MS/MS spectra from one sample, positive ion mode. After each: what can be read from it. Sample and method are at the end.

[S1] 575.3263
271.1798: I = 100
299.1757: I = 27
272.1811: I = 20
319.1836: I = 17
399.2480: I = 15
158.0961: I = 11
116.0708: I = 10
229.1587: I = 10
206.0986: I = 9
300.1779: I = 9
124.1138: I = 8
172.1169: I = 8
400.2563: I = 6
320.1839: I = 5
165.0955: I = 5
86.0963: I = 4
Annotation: Small ions: 158.0961 C11H12N+, 116.0708 C5H10NO2+. Formula: undetermined. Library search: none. Eluted at 358 s.

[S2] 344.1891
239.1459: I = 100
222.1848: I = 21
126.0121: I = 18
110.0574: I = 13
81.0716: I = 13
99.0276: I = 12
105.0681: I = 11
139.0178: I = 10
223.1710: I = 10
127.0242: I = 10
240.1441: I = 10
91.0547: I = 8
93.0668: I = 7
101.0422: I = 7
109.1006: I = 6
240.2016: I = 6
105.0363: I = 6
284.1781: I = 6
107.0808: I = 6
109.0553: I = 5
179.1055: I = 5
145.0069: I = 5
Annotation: Small ions: 109.1006 C8H13+, 107.0808 C3H11N2O2+, 91.0547 C7H7+. Formula: undetermined. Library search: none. Eluted at 325 s.

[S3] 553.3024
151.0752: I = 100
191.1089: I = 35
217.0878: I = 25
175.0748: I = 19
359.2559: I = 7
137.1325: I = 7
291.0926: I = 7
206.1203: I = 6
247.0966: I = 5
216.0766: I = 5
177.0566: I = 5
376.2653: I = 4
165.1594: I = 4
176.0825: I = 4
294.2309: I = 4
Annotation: Tentative composition C29H45O10+. Another ion of the same compound would help confirm this. (p = 0.63). Eluted at 358 s.
Fragment ions: 359.2559 C23H35O3+; 247.0966 C14H15O4+; 175.0748 C11H11O2+; 151.0752 C9H11O2+; 137.1325 C10H17+

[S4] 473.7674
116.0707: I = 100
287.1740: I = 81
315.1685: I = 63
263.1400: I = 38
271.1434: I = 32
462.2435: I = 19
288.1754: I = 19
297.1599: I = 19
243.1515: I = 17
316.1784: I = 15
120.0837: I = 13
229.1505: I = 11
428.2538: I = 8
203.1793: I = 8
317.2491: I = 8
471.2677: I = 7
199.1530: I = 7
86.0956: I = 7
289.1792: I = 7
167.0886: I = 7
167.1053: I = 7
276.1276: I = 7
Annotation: Small ions: 116.0707 C5H10NO2+, 86.0956 C5H12N+. Formula: undetermined. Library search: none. Eluted at 354 s.

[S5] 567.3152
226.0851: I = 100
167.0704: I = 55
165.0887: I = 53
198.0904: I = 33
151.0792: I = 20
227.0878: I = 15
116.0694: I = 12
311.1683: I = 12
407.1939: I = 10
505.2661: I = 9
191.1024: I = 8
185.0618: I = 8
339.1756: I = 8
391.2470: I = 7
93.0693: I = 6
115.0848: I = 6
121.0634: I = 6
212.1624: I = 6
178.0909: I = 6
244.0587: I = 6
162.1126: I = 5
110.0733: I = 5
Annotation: Small ions: 162.1126 C7H16NO3+, 116.0694 C5H10NO2+, 93.0693 C7H9+. Formula: undetermined. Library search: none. Eluted at 351 s.

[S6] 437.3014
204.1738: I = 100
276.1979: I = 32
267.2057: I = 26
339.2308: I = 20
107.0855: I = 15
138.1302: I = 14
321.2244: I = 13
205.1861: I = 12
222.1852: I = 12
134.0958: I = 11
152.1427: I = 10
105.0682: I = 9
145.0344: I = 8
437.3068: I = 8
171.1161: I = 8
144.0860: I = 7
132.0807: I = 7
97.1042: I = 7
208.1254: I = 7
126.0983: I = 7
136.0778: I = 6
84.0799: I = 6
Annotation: Tentative composition C24H41N2O5+. This scan alone may not settle the call. (p = 0.87). Eluted at 339 s.
Fragment ions: 339.2308 C23H31O2+ loss of CH10N2O3; 267.2057 C15H27N2O2+; 222.1852 C14H24NO+; 204.1738 C14H22N+; 171.1161 C13H15+; 152.1427 C10H18N+; 134.0958 C9H12N+; 132.0807 C9H10N+; 107.0855 C8H11+; 84.0799 C5H10N+

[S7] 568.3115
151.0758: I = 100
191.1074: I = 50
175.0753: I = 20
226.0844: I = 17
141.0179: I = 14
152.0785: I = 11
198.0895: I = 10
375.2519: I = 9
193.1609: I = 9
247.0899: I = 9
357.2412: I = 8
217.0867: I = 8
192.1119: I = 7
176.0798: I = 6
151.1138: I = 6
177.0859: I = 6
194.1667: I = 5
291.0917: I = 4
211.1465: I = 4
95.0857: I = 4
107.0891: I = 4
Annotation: Likely formula C29H42O10 ([M+NH4]+, ion C29H46NO10+). (p = 0.77). Eluted at 345 s.
Fragment ions: 375.2519 C23H35O4+; 357.2412 C23H33O3+; 226.0844 C11H14O5+•; 217.0867 C13H13O3+; 211.1465 C16H19+; 191.1074 C12H15O2+; 175.0753 C11H11O2+; 151.0758 C9H11O2+; 141.0179 C6H5O4+; 95.0857 C7H11+

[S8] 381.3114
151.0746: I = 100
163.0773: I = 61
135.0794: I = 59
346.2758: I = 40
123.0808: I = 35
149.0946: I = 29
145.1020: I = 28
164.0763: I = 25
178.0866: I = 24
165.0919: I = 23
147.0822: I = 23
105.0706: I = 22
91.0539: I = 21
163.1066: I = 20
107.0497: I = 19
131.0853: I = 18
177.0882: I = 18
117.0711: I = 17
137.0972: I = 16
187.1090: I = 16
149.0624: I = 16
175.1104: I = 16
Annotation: Precursor loses H2O + NH3 to 346.2758. Small ions: 163.1066 C6H15N2O3+, 145.1020 C11H13+, 131.0853 C10H11+, 123.0808 C8H11O+, 107.0497 C7H7O+, 105.0706 C8H9+, 91.0539 C7H7+. Possible markers: 91.0539 (benzyl or tropylium). Formula: undetermined. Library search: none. Eluted at 339 s.

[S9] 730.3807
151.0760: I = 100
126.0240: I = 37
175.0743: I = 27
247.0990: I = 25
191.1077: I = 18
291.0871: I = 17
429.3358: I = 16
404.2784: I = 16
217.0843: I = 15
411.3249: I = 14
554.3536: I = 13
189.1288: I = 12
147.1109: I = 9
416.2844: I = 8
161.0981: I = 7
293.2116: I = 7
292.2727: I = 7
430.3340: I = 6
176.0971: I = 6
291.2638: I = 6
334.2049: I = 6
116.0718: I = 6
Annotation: Tentative composition C36H60NO12S+. (p = 0.72). Eluted at 356 s.
Candidates for C36H59NO12S [M+H]+, with the chance of each: Cc1c(OC2OC(C(=O)O)C(O)C(O)C2O)cc2c(c1C)OC(C)(CCCC(C)CCCC(C)CCCC(C)C(=O)NCCS(=O)(=O)O)CC2 (in silico) 17%; other 83%
Fragment ions: 430.3340 C24H48NO3S+; 429.3358 C28H45O3+; 416.2844 C22H42NO4S+; 411.3249 C28H43O2+; 404.2784 C24H38NO4+; 334.2049 C16H32NO4S+; 293.2116 C18H29O3+; 291.0871 C15H15O6+; 247.0990 C11H19O4S+; 217.0843 C13H13O3+; 175.0743 C11H11O2+; 151.0760 C9H11O2+

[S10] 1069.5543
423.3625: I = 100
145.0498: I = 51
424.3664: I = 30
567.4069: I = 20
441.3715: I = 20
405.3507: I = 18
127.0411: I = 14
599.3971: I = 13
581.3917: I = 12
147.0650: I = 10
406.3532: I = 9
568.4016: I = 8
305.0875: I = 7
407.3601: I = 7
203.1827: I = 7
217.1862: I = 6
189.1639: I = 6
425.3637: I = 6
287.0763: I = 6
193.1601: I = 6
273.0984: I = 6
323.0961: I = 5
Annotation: [M+H]+ of C54H84O21; a weak lead is Soyasaponin bg, CC1=C(O)C(=O)CC(OC2CC(C)(C)CC3C4=CCC5C6(C)CCC(OC7OC(C(=O)O)C(O)C(O)C7OC7OC(CO)C(O)C(O)C7OC7OC(C)C(O)C(O)C7O)C(C)(CO)C6CCC5(C)C4(C)CCC23C)O1 or something close to it. (p = 0.69). Eluted at 343 s.
Candidates for C54H84O21 [M+H]+, with the chance of each: Soyasaponin bg, CC1=C(O)C(=O)CC(OC2CC(C)(C)CC3C4=CCC5C6(C)CCC(OC7OC(C(=O)O)C(O)C(O)C7OC7OC(CO)C(O)C(O)C7OC7OC(C)C(O)C(O)C7O)C(C)(CO)C6CCC5(C)C4(C)CCC23C)O1 69%; other 31%
Fragment ions: 441.3715 C30H49O2+; 425.3637 C26H49O4+; 423.3625 C30H47O+; 405.3507 C30H45+; 323.0961 C12H19O10+; 305.0875 C12H17O9+; 287.0763 C12H15O8+; 189.1639 C14H21+; 147.0650 C6H11O4+; 145.0498 C6H9O4+

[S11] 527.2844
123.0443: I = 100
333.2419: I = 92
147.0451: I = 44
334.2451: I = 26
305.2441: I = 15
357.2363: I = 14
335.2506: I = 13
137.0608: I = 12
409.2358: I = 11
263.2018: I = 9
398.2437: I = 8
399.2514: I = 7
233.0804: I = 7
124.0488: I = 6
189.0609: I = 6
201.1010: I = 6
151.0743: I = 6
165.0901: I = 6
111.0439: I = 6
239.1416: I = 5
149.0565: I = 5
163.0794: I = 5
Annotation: Likely formula C27H42O10 ([M+H]+, ion C27H43O10+). (p = 0.83). Eluted at 351 s.
Candidates for C27H42O10 [M+H]+, with the chance of each: O=C(O)CCCCCCCCCCCCCCc1cc(O)cc(OC2OC(C(=O)O)C(O)C(O)C2O)c1 (in silico) 15%; other 85%
Fragment ions: 409.2358 C26H33O4+; 399.2514 C25H35O4+; 333.2419 C21H33O3+; 263.2018 C17H27O2+; 239.1416 C17H19O+; 233.0804 C13H13O4+; 165.0901 C10H13O2+; 151.0743 C9H11O2+; 123.0443 C7H7O2+; 111.0439 C6H7O2+

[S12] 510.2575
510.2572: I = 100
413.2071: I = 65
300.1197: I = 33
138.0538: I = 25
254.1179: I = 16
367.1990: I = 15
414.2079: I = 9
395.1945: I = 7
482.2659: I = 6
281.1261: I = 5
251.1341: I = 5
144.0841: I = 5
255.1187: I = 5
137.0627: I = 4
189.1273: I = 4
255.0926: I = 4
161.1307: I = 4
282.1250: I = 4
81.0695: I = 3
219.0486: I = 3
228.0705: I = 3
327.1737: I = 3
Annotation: Likely formula C26H37N3O6 ([M+Na]+, ion C26H37N3NaO6+). Likely class: Carboxylic acids and derivatives. This scan alone may not settle the call. (p = 0.75). Eluted at 340 s.
Fragment ions: 510.2572 C26H37N3NaO6+ (precursor); 413.2071 C23H29N2O5+ loss of C3H8NNaO; 327.1737 C24H23O+; 281.1261 C15H18N2NaO2+; 255.0926 C18H11N2+; 254.1179 C16H16NO2+; 189.1273 C13H17O+; 138.0538 C7H8NO2+; 81.0695 C6H9+

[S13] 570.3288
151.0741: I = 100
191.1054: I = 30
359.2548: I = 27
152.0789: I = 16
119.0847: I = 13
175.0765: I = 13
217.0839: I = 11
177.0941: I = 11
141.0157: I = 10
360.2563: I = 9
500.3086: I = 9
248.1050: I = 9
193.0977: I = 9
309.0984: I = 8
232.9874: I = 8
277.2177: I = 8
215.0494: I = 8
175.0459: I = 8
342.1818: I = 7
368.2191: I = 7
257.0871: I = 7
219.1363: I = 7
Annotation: Tentative composition C29H48NO10+. This scan alone may not settle the call. (p = 0.76). Eluted at 358 s.
Fragment ions: 257.0871 C8H17O9+; 219.1363 C14H19O2+; 191.1054 C12H15O2+; 151.0741 C9H11O2+; 119.0847 C9H11+

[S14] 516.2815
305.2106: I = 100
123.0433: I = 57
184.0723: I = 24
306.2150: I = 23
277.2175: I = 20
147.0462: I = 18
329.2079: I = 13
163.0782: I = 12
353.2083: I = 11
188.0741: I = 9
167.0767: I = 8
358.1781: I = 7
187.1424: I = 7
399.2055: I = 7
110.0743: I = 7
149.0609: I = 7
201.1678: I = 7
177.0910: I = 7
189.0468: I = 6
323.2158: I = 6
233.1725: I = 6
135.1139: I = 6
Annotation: Likely formula C25H38O10 ([M+NH4]+, ion C25H42NO10+). This scan alone may not settle the call. (p = 0.86). Eluted at 323 s.
Fragment ions: 305.2106 C19H29O3+; 277.2175 C18H29O2+; 184.0723 C9H12O4+•; 177.0910 C11H13O2+; 123.0433 C7H7O2+

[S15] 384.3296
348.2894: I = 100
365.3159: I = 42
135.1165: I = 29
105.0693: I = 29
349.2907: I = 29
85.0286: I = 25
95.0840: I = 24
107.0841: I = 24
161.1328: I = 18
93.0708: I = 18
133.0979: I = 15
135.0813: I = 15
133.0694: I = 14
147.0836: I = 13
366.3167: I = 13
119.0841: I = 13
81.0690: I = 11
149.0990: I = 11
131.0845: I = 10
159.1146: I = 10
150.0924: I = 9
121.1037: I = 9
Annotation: Small ions: 161.1328 C12H17+, 135.1165 C10H15+, 105.0693 C8H9+, 85.0286 C4H5O2+, 81.0690 C6H9+. Formula: undetermined. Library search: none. Eluted at 320 s.

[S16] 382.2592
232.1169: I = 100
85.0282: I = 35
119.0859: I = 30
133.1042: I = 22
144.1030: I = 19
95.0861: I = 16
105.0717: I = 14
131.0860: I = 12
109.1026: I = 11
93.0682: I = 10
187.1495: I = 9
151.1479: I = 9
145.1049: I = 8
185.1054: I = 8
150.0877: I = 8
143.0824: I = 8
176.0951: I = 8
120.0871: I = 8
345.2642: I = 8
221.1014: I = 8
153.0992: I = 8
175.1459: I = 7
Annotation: Tentative composition C21H36NO5+. (p = 0.81). Eluted at 332 s.
Fragment ions: 232.1169 C10H18NO5+; 151.1479 C11H19+; 131.0860 C10H11+; 119.0859 C9H11+; 95.0861 C7H11+; 85.0282 C4H5O2+

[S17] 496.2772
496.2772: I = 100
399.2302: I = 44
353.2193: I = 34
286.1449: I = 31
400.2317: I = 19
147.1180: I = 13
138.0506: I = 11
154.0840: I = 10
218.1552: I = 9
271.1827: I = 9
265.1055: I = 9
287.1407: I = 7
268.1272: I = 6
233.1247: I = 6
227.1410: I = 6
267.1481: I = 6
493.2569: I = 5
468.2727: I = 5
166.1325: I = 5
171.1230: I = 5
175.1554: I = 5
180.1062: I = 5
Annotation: Tentative composition C26H39N3NaO5+. Another ion of the same compound would help confirm this. (p = 0.72). Eluted at 319 s.
Fragment ions: 496.2772 C26H39N3NaO5+ (precursor); 353.2193 C20H30N2NaO2+; 287.1407 C19H20NaO+; 286.1449 C17H20NO3+; 233.1247 C11H18N2NaO2+; 227.1410 C14H20NaO+; 154.0840 C6H13NNaO2+

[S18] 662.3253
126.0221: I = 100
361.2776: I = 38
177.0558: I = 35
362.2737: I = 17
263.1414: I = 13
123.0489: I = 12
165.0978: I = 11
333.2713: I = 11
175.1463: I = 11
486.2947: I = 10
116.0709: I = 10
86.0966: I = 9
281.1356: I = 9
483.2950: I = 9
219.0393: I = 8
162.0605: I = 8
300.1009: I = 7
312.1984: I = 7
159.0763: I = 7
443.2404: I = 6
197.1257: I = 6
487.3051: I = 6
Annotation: Small ions: 116.0709 C5H10NO2+, 86.0966 C5H12N+. Formula: undetermined. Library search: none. Eluted at 321 s.

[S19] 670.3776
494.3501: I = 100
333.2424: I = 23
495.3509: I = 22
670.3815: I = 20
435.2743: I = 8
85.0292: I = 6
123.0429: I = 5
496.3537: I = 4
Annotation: Tentative composition C34H56NO12+. Eluted at 325 s.

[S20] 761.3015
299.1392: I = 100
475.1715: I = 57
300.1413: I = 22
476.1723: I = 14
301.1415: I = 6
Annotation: [M+H]+ of C39H44N4O12; a weak lead is Bilirubin glucuronide, C=CC1=C(C)C(=Cc2[nH]c(Cc3[nH]c(C=C4NC(=O)C(C)=C4C=C)c(C)c3CCC(=O)O)c(CCC(=O)OC3OC(C(=O)O)C(O)C(O)C3O)c2C)NC1=O or something close to it. Likely class: Tetrapyrroles and derivatives. (p = 0.52). Eluted at 342 s.
Candidates for C39H44N4O12 [M+H]+, with the chance of each: Bilirubin glucuronide, C=CC1=C(C)C(=Cc2[nH]c(Cc3[nH]c(C=C4NC(=O)C(C)=C4C=C)c(C)c3CCC(=O)O)c(CCC(=O)OC3OC(C(=O)O)C(O)C(O)C3O)c2C)NC1=O 23%; mono(glucosyluronic acid)bilirubin, C=CC1=C(C)C(=Cc2[nH]c(Cc3[nH]c(C=C4NC(=O)C(C)=C4C=C)c(C)c3CCC(=O)OC3OC(C(=O)O)C(O)C(O)C3O)c(CCC(=O)O)c2C)NC1=O 21%; C=CC1=C(C)C(=Cc2[nH]c(Cc3[nH]c(C=C4NC(=O)C(C)=C4C=C)c(C)c3CCC(=O)O)c(CCC(=O)OC3C(O)C(O)OC(C(=O)O)C3O)c2C)NC1=O 3%; C=CC1=C(C)C(=Cc2[nH]c(Cc3[nH]c(C=C4NC(=O)C(C)=C4C=C)c(C)c3CCC(=O)O)c(CCC(=O)OC3C(O)OC(C(=O)O)C(O)C3O)c2C)NC1=O 3%; other 50%
Fragment ions: 299.1392 C17H19N2O3+

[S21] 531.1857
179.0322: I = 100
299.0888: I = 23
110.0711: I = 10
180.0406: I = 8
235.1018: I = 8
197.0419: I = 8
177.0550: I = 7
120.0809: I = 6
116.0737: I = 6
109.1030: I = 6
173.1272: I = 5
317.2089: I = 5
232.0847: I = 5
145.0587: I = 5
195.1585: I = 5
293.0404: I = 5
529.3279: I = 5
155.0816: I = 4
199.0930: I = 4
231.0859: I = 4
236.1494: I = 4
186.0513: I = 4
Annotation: The ion is C27H31O11+. Eluted at 324 s.

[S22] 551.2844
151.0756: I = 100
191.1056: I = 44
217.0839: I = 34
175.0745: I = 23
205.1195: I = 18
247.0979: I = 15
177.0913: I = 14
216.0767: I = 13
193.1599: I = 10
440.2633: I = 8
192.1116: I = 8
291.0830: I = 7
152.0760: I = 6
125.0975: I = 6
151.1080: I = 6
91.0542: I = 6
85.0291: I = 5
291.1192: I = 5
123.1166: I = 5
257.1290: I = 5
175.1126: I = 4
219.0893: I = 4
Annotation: Tentative composition C29H43O10+. Another ion of the same compound would help confirm this. (p = 0.78). Eluted at 347 s.
Fragment ions: 216.0767 C13H12O3+•; 191.1056 C12H15O2+; 177.0913 C11H13O2+; 175.1126 C12H15O+; 175.0745 C11H11O2+; 151.0756 C9H11O2+; 123.1166 C9H15+; 91.0542 C7H7+; 85.0291 C4H5O2+

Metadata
Sample origin: Mus musculus
MS platform: maXis
Preparation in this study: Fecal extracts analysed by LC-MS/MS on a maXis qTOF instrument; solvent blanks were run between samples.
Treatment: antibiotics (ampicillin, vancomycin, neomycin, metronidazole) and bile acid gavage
Method: maXis qTOF, LC-MS/MS
Material: feces
Project: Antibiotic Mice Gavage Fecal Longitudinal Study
